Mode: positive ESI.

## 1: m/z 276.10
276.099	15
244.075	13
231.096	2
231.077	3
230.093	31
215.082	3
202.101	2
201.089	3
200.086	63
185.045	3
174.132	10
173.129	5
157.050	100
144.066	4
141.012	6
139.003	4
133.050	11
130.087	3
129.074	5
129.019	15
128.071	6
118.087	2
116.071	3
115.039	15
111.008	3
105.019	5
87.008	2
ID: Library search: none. No confident formula. Low-mass fragments fit 173.129 C8H17N2O2+, 157.050 C7H9O4+, 133.050 C5H9O4+, 129.019 C5H5O4+, 128.071 C6H10NO2+, 115.039 C5H7O3+, 105.019 C3H5O4+. Elutes at 204 s.

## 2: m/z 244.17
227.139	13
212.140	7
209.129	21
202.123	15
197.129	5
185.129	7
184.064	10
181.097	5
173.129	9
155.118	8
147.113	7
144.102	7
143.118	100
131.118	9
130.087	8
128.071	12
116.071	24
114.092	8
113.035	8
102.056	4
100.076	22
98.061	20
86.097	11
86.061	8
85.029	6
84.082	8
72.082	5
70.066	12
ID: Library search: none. No confident formula. Low-mass fragments fit 114.092 C6H12NO+, 100.076 C5H10NO+, 98.061 C5H8NO+. Elutes at 210 s.

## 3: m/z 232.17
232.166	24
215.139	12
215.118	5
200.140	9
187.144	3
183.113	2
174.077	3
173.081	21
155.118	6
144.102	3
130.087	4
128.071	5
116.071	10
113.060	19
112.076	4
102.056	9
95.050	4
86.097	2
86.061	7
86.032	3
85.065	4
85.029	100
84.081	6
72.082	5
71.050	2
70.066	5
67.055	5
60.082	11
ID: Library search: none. No confident formula. Elutes at 216 s.

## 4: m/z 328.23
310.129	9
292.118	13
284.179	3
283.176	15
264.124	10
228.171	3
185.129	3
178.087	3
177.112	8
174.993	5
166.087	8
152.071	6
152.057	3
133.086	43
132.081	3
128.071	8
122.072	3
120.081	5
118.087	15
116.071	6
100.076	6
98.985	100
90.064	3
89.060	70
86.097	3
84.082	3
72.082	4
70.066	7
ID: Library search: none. No confident formula. Low-mass fragments fit 128.071 C6H10NO2+, 120.081 C8H10N+, 118.087 C5H12NO2+, 116.071 C5H10NO2+, 100.076 C5H10NO+. Elutes at 220 s.

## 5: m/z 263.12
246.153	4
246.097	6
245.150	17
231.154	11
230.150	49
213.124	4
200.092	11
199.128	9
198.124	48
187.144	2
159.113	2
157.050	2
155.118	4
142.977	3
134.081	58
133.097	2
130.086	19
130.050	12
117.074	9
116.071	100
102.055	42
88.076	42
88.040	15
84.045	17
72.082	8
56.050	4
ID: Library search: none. No confident formula. Low-mass fragments fit 134.081 C5H12NO3+, 88.076 C4H10NO+. Elutes at 227 s.

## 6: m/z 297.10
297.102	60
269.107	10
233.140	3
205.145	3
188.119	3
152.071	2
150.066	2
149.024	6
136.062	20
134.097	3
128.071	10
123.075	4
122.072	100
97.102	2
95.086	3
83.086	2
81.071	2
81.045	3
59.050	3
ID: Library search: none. No confident formula. Low-mass fragments fit 128.071 C6H10NO2+, 122.072 C6H8N3+. Elutes at 229 s.

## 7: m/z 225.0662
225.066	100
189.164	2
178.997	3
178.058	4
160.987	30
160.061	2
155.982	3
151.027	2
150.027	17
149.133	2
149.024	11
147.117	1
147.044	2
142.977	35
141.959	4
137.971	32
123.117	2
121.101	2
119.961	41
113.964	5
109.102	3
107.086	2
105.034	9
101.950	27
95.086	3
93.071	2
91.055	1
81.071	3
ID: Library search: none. No confident formula. Low-mass fragments fit 109.102 C8H13+, 95.086 C7H11+. Elutes at 235 s.

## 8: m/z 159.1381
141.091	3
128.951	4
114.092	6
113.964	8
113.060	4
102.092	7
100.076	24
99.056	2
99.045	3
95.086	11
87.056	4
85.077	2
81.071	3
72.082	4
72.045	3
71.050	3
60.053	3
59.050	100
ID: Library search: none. No confident formula. Low-mass fragments fit 114.092 C6H12NO+, 102.092 C5H12NO+, 100.076 C5H10NO+. Elutes at 236 s.

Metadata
Source: Aspergillus terreus
Acquired on: Q Exactive
Project: FAC-MS A terreus
